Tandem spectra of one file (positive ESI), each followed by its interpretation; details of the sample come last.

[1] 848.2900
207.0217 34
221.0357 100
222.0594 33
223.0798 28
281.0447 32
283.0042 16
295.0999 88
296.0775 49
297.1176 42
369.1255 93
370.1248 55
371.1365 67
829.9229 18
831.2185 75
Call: Likely siloxane background ion. This scan alone may not settle the call. (p = 0.93). Observed at 3964 s.

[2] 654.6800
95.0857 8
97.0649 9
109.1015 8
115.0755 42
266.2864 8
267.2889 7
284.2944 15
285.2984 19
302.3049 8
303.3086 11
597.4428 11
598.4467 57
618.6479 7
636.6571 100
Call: Ion formula probably C42H88NO3+. Observed at 3968 s.

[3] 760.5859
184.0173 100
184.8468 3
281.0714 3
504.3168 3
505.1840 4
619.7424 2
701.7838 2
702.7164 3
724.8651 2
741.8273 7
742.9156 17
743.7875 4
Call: A weak lead: PC 34:1, C42H82NO8P, [M+H]+. This scan alone may not settle the call. (p = 0.60). Observed at 3975 s.
Annotated peaks: 184.0173: C7H7NO3P+

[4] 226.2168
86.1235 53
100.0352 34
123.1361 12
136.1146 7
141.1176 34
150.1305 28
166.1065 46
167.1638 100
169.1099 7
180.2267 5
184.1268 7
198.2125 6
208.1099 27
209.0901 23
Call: Ion formula probably C14H28NO+. This scan alone may not settle the call. Much of the strong signal is not assigned to this ion. Observed at 3981 s.

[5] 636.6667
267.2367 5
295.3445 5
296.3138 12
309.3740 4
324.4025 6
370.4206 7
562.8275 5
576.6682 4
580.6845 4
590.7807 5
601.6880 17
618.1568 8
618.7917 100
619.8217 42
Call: The ion is C42H86NO2+. This scan alone may not settle the call. Observed at 3985 s.

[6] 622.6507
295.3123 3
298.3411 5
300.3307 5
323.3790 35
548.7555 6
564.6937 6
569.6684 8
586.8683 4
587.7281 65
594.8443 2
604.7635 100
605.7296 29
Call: Ion formula probably C41H84NO2+. This scan alone may not settle the call. Observed at 3988 s.

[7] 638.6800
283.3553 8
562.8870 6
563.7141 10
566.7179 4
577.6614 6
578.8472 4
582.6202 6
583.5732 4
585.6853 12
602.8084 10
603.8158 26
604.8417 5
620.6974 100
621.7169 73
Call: Ion formula probably C42H88NO2+. This scan alone may not settle the call. Much of the strong signal is not assigned to this ion. Observed at 3992 s.

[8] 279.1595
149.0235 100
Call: [M+H]+ of C16H22O4; a weak lead is Dibutyl phthalate, CCCCOC(=O)c1ccccc1C(=O)OCCCC or something close to it. Class: Benzene and substituted derivatives. (p = 0.52). Observed at 4000 s.
Ranked candidates for C16H22O4 [M+H]+: Dibutyl phthalate, CCCCOC(=O)c1ccccc1C(=O)OCCCC: 0.52 | Diisobutyl phthalate, CC(C)COC(=O)c1ccccc1C(=O)OCC(C)C: 0.07 | MEHP, CCCCC(CC)COC(=O)c1ccccc1C(=O)O: 0.05 | none of these: 0.36
Annotated peaks: 149.0235: C8H5O3+

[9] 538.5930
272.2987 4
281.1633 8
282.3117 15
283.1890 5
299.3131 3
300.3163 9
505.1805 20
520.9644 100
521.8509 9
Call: The ion is C36H76NO+. This scan alone may not settle the call. Observed at 4002 s.

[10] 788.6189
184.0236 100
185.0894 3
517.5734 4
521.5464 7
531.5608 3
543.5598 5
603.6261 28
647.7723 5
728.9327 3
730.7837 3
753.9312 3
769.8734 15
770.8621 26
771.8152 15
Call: A weak lead: PC 36:1, C44H86NO8P, [M+H]+. This scan alone may not settle the call. (p = 0.65). Observed at 4010 s.
Annotated peaks: 517.5734: C37H73+ | 184.0236: C7H6NO5+

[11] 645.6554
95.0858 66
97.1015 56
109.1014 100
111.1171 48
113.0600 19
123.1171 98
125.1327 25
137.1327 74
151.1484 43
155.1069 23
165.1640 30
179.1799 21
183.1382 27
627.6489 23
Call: Ion formula probably C44H85O2+. (p = 0.64). Observed at 4011 s.
Annotated peaks: 627.6489: C44H83O+ (loss of H2O) | 183.1382: C11H19O2+ | 179.1799: C13H23+ | 165.1640: C12H21+ | 155.1069: C9H15O2+ | 151.1484: C11H19+ | 137.1327: C10H17+ | 125.1327: C9H17+ | 123.1171: C9H15+ | 113.0600: C6H9O2+ | 111.1171: C8H15+ | 109.1014: C8H13+ | 97.1015: C7H13+ | 95.0858: C7H11+

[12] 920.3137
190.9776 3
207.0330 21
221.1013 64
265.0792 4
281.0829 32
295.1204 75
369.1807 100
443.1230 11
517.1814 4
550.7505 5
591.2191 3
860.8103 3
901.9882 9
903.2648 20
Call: Likely siloxane background ion. This scan alone may not settle the call. (p = 0.93). Observed at 4021 s.

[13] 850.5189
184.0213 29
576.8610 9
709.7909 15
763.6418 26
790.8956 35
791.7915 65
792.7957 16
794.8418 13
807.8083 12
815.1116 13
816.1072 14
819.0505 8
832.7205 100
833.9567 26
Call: Ion formula probably C46H77NO11P+. This scan alone may not settle the call. Observed at 4023 s.

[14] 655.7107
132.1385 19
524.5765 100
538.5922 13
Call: Likely inorganic or metal-containing ion. (p = 0.80). Observed at 4029 s.

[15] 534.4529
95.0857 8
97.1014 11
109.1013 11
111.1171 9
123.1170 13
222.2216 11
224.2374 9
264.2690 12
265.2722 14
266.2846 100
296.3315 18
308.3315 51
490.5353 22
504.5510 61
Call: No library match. No confident formula. By mass alone: 123.1170 C9H15+, 111.1171 C8H15+, 97.1014 C7H13+, 95.0857 C7H11+. Observed at 4038 s.

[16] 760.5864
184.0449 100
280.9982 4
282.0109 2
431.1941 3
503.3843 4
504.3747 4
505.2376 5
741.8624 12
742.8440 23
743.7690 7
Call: Ion formula probably C42H83NO8P+. Observed at 4042 s.

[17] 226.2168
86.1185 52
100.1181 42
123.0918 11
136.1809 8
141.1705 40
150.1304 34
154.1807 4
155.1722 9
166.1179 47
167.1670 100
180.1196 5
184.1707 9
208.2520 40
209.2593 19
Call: Ion formula probably C14H28NO+. This scan alone may not settle the call. Much of the strong signal is not assigned to this ion. Observed at 4043 s.

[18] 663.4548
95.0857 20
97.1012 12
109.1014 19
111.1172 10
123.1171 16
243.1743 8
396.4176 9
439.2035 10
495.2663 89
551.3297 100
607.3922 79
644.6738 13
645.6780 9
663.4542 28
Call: [M+H]+ of C42H63O4P; a weak lead is Tris(2,4-di-tert-butylphenyl)phosphate, CC(C)(C)c1ccc(OP(=O)(Oc2ccc(C(C)(C)C)cc2C(C)(C)C)Oc2ccc(C(C)(C)C)cc2C(C)(C)C)c(C(C)(C)C)c1 or something close to it. (p = 0.69). Observed at 4048 s.
Ranked candidates for C42H63O4P [M+H]+: Tris(2,4-di-tert-butylphenyl)phosphate, CC(C)(C)c1ccc(OP(=O)(Oc2ccc(C(C)(C)C)cc2C(C)(C)C)Oc2ccc(C(C)(C)C)cc2C(C)(C)C)c(C(C)(C)C)c1: 0.37 | tris(3,5-ditert-butylphenyl) phosphate, CC(C)(C)c1cc(OP(=O)(Oc2cc(C(C)(C)C)cc(C(C)(C)C)c2)Oc2cc(C(C)(C)C)cc(C(C)(C)C)c2)cc(C(C)(C)C)c1: 0.04 | none of these: 0.59
Annotated peaks: 663.4542: C42H64O4P+ (precursor) | 607.3922: C38H56O4P+ (loss of C4H8) | 551.3297: C34H48O4P+ | 495.2663: C30H40O4P+ | 439.2035: C26H32O4P+ | 243.1743: C17H23O+ | 123.1171: C9H15+ | 111.1172: C8H15+ | 109.1014: C8H13+ | 97.1012: C7H13+ | 95.0857: C7H11+

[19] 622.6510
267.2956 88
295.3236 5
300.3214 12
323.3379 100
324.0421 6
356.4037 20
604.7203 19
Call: Ion formula probably C41H84NO2+. This scan alone may not settle the call. Much of the strong signal is not assigned to this ion. Observed at 4054 s.

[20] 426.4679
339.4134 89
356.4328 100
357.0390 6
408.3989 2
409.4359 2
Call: The ion is C28H60NO+. This scan alone may not settle the call. Much of the strong signal is not assigned to this ion. Observed at 4056 s.

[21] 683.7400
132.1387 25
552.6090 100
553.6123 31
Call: Likely inorganic or metal-containing ion. (p = 0.80). Observed at 4056 s.

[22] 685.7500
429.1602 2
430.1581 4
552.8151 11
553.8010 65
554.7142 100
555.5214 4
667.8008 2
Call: Likely inorganic or metal-containing ion. This scan alone may not settle the call. (p = 0.76). Observed at 4070 s.

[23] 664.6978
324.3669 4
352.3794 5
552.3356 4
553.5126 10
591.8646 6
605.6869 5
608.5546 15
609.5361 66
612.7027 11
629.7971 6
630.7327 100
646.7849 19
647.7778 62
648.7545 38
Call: Ion formula probably C44H90NO2+. This scan alone may not settle the call. Much of the strong signal is not assigned to this ion. Observed at 4083 s.

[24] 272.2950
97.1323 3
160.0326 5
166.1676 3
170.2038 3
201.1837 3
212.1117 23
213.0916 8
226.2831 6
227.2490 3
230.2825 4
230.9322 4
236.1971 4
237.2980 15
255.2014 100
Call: Ion formula probably C17H38NO+. This scan alone may not settle the call. Much of the strong signal is not assigned to this ion. Observed at 4086 s.

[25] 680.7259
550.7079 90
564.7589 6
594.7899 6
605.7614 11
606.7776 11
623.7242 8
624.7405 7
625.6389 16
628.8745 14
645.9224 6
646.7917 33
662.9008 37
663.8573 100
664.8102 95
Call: Likely inorganic or metal-containing ion. This scan alone may not settle the call. (p = 0.68). Observed at 4087 s.

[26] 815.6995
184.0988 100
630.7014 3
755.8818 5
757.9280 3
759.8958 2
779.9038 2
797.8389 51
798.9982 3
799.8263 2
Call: C47H96N2O6P+; most likely C47H95N2O6P as [M+H]+. No structure assigned. This scan alone may not settle the call. (p = 0.93). Observed at 4095 s.
Annotated peaks: 184.0988: C9H14NO3+

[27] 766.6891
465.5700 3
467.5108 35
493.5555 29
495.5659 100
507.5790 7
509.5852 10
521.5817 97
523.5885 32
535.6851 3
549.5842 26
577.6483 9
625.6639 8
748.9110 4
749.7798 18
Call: The ion is C47H92NO6+. This scan alone may not settle the call. Observed at 4101 s.

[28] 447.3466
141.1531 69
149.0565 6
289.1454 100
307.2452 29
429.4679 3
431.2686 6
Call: Ion formula probably C28H47O4+. This scan alone may not settle the call. Much of the strong signal is not assigned to this ion. Observed at 4103 s.

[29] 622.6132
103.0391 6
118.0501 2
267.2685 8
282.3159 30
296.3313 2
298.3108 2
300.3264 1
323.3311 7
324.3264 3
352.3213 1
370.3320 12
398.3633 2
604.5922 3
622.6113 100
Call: Ion formula probably C40H80NO3+. This scan alone may not settle the call. (p = 0.75). Observed at 4116 s.
Annotated peaks: 622.6113: C40H80NO3+ (precursor) | 398.3633: C24H48NO3+ | 370.3320: C22H44NO3+ | 352.3213: C22H42NO2+ | 324.3264: C21H42NO+ | 323.3311: C22H43O+ | 300.3264: C19H42NO+ | 298.3108: C19H40NO+ | 296.3313: C20H42N+ | 282.3159: C19H40N+ | 267.2685: C18H35O+ | 118.0501: C4H8NO3+ | 103.0391: C4H7O3+

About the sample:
Source: Homo sapiens
MS platform: LTQ Orbitrap Velos
Sample: time: 12 h; material: primary lung fibroblasts; treatment: icMERS-CoV infection; method: lipidomics LC-MS/MS, HSST3 column, positive mode
Dataset: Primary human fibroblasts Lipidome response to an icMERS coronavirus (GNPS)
